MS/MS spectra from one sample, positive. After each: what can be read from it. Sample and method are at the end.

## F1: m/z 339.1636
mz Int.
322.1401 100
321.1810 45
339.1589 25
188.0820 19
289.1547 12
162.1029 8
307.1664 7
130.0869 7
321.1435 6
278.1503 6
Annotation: By mass alone: 162.1029 C9H12N3+, 130.0869 C6H12NO2+. Retention time: 2.7 min.

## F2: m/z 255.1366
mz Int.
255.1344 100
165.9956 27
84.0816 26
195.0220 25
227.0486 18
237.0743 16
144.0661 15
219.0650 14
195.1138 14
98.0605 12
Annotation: By mass alone: 84.0816 C5H10N+. Retention time: 2.7 min.

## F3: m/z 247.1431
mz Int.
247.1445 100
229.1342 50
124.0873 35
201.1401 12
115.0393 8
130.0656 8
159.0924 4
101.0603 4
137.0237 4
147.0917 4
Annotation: Precursor loses H2O to 229.1342. By mass alone: 159.0924 C10H11N2+, 147.0917 C9H11N2+, 130.0656 C9H8N+, 124.0873 C6H10N3+, 101.0603 C5H9O2+. Retention time: 2.8 min.

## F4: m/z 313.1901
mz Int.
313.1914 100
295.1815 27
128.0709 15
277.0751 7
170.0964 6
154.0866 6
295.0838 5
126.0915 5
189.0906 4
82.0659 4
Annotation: Ranked ion formulas (unconfirmed): C19H25N2O2+, score 0.68. If right, neutral C19H24N2O2, [M+H]+. Under C19H25N2O2+: fragment formulas: 295.1815 C19H23N2O+, 170.0964 C12H12N+, 154.0866 C8H12NO2+, 128.0709 C6H10NO2+, 126.0915 C7H12NO+, 82.0659 C5H8N+. Precursor loses H2O to 295.1815. Retention time: 2.8 min.

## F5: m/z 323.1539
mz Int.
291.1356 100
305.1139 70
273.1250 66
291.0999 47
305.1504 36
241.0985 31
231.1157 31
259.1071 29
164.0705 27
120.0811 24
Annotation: By mass alone: 120.0811 C8H10N+. Retention time: 2.9 min.

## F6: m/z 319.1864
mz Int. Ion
130.0866 100 C6H12NO2+ loss of C8H15NO4
256.1185 21 C12H18NO5+ loss of C2H9NO
301.1188 12
274.1298 12 C12H20NO6+ loss of C2H7N
287.1035 11
85.0291 10 C4H5O2+
116.0710 10 C5H10NO2+
300.9716 8
176.0919 7 C7H14NO4+ loss of C7H13NO2
287.1394 6
Annotation: Best ion formula, uncertain: C14H27N2O6+. Retention time: 2.9 min.

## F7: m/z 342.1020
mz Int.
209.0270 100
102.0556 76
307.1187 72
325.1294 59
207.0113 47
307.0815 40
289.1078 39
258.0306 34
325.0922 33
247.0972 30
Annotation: By mass alone: 102.0556 C4H8NO2+. Retention time: 3.0 min.

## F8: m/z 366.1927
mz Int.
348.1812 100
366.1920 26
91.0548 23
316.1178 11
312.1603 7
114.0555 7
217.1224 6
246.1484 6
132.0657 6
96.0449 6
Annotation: Ranked ion formulas (unconfirmed): C19H28NO6+, score 0.76. If right, neutral C19H27NO6, [M+H]+. Under C19H28NO6+: fragments: 348.1812 C19H26NO5+, 312.1603 C19H22NO3+, 217.1224 C14H17O2+, 132.0657 C5H10NO3+, 114.0555 C5H8NO2+, 96.0449 C5H6NO+, 91.0548 C7H7+. Retention time: 3.0 min.

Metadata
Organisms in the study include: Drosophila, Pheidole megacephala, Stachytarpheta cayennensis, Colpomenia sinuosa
MS platform: Q Exactive
Run details: latitude and longitude as deposited: 21.63 N, 158.05 W; material: seawater dissolved organic matter; method: C18 reverse phase, positive mode, Q Exactive; extract: methanol (100%)
Title: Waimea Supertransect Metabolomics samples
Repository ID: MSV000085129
